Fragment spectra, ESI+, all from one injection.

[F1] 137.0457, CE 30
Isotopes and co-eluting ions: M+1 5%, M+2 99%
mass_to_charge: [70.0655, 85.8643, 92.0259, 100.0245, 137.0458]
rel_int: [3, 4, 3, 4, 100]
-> Tentative composition C5H5N4O+. RT = 0.9 min

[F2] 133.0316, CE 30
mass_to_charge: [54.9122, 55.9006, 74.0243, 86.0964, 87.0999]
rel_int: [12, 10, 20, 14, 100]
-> Unassigned. The spectrum may be mixed. RT = 0.9 min

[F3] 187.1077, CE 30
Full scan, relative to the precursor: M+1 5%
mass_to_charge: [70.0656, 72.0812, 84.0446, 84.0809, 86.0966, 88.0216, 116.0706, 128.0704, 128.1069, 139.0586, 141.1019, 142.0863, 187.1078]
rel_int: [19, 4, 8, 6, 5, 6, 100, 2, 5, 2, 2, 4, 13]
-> [M+H]+ of C8H14N2O3; probably Alanyl-proline, CC(N)C(=O)N1CCCC1C(=O)O or a near isomer. Likely class: Carboxylic acids and derivatives. RT = 0.9 min.
Peak assignments: 70.0656 = C4H8N+ | 84.0446 = C4H6NO+ | 84.0809 = C5H10N+ | 86.0966 = C5H12N+ | 116.0706 = C5H10NO2+ loss of C3H5NO | 128.1069 = C7H14NO+ loss of CHNO2 | 187.1078 = precursor
Chance of each structure for C8H14N2O3 [M+H]+: Alanyl-proline, CC(N)C(=O)N1CCCC1C(=O)O 0.71 | none of these 0.29

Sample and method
Mass spectrometer: Thermo Scientific Q Exactive Plus
MassIVE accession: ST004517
